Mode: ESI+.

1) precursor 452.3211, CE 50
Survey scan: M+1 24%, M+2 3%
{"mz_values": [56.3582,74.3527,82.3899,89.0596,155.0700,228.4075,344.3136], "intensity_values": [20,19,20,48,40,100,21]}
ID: Ion formula C22H46NO8+; adduct and structure open. This scan alone may not settle the call. Much of the strong signal is not assigned to this ion. RT 191 s.

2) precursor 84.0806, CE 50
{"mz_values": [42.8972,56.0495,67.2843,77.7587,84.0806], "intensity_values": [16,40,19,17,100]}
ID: Ion formula C5H10N+; adduct and structure open. This scan alone may not settle the call. RT 194 s.

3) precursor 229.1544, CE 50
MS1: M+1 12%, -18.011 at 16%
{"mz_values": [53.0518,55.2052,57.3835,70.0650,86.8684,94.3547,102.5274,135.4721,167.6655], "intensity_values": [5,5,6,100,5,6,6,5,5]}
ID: Tentative composition C11H21N2O3+. (p = 0.83). RT 193 s.
Fragment ions: 70.0650: C4H8N+

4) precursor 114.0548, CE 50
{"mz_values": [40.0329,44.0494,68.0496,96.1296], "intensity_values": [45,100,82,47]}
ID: C5H8NO2+; most likely C5H7NO2 as [M+H]+. No structure assigned. Class: Carboxylic acids and derivatives. (p = 0.74) The spectrum may be mixed. RT 190 s.
Ranked candidates for C5H7NO2 [M+H]+: 1-Pyrroline-5-carboxylic acid, O=C(O)C1CCC=N1 (21%); 2,5-Dihydro-1H-pyrrole-2-carboxylic acid, O=C(O)C1C=CCN1 (5%); 3,4-Dihydro-2H-pyrrole-5-carboxylic acid, O=C(O)C1=NCCC1 (4%); Acetic acid, 2-(prop-2-ynylamino)-, C#CCNCC(=O)O (4%); other (66%)
Fragment ions: 68.0496: C4H6N+ (loss of CH2O2); 44.0494: C2H6N+ (loss of C3H2O2)

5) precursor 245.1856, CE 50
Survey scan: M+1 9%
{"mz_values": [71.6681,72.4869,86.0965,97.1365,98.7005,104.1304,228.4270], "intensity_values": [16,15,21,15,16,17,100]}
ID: Tentative composition C12H25N2O3+. Much of the strong signal is not assigned to this ion. RT 191 s.

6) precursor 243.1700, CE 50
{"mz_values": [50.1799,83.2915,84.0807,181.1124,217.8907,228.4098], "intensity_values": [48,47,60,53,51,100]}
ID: Ion formula C12H23N2O3+; adduct and structure open. This scan alone may not settle the call. Much of the strong signal is not assigned to this ion. The spectrum may be mixed. RT 190 s.

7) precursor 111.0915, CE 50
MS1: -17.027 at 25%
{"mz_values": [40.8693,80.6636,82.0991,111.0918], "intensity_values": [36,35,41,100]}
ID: Tentative composition C6H11N2+. This ion alone may not settle the call. RT 192 s.

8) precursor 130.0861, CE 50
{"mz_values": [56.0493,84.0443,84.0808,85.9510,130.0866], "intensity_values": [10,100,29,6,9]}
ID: C6H12NO2+; most likely C6H11NO2 as [M+H]+. No structure assigned. (p = 0.77) The spectrum may be mixed. RT 193 s.
Fragment ions: 130.0866: precursor; 84.0808: C5H10N+ (loss of CH2O2); 84.0443: C4H6NO+ (loss of C2H6O); 56.0493: C3H6N+ (loss of C3H6O2)

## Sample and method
Instrument: Thermo Orbitrap Exploris 240
Run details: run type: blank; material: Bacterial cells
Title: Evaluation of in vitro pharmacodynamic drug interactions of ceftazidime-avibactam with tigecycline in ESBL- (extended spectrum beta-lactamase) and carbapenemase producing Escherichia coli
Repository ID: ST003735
